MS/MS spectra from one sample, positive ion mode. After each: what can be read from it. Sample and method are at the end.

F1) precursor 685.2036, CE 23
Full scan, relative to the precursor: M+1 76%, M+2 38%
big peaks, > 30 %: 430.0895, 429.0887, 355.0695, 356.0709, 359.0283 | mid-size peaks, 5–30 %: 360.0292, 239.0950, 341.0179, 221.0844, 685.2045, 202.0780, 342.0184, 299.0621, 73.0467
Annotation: Reads as siloxane background ion. (p = 0.95). Retention 14.2 min.

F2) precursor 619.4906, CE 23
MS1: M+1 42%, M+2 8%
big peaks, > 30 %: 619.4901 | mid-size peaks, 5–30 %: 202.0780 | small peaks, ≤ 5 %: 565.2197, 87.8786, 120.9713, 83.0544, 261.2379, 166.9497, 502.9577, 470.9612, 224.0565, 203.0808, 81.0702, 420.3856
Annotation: Tentative composition C36H68NaO6+. This ion alone may not settle the call. Retention 14.2 min.

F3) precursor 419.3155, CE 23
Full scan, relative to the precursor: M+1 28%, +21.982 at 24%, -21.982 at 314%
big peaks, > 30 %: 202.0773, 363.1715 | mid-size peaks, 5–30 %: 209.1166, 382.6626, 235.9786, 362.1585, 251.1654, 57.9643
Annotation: Tentative composition C26H43O4+. Retention 14.2 min.

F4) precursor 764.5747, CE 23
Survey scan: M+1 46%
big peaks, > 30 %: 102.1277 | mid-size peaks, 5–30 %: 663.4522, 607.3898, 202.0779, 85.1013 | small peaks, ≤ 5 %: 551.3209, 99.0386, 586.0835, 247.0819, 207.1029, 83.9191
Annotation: No confident formula. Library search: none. Retention 14.2 min.

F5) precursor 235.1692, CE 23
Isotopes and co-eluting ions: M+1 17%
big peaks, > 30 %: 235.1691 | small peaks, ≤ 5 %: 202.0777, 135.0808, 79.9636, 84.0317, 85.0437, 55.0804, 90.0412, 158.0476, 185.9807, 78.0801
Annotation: Tentative composition C15H23O2+. A better scan would help confirm this. Retention 14.2 min.

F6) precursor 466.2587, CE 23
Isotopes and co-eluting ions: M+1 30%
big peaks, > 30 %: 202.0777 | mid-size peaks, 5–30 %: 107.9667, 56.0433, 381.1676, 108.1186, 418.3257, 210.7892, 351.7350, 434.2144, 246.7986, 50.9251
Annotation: Tentative composition C28H36NO5+. Much of the strong signal is not assigned to this ion. Retention 14.2 min.

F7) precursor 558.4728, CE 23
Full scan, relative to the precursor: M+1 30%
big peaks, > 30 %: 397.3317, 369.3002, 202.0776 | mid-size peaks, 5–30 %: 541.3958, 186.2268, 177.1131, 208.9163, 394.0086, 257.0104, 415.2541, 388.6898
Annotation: Fragment formulas: 397.3317 C24H45O4+, 369.3002 C22H41O4+. Ion C32H64NO6+, likely [M+NH4]+ of C32H60O6; structure open. (p = 0.95). Retention 14.3 min.
Possible structures for C32H60O6 [M+NH4]+ (probability): 2,2-bis(octanoyloxymethyl)butyl decanoate, CCCCCCCCCC(=O)OCC(CC)(COC(=O)CCCCCCC)COC(=O)CCCCCCC (8%) | none of these (92%)

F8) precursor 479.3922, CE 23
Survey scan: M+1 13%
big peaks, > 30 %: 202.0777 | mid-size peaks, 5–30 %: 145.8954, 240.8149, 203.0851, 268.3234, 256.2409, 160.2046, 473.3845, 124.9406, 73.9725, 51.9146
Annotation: Tentative composition C29H52NO4+. The selected precursor is its M+1 isotope peak. Retention 14.3 min.

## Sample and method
Sample origin: Homo sapiens
Mass spectrometer: Thermo Orbitrap Exploris 240
Preparation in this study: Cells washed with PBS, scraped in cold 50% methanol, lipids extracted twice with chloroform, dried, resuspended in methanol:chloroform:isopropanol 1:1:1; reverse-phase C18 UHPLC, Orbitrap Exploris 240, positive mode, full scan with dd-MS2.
Run details: treatment: HCMV infection (TB40/E-GFP); material: cultured fibroblast cells; time: 24 hours post infection; strain: HFF-hTERT fibroblasts; chromatography: Reversed phase; Phenomenex Kinetex C18 (100 x 2.1mm,2.6um)
Project: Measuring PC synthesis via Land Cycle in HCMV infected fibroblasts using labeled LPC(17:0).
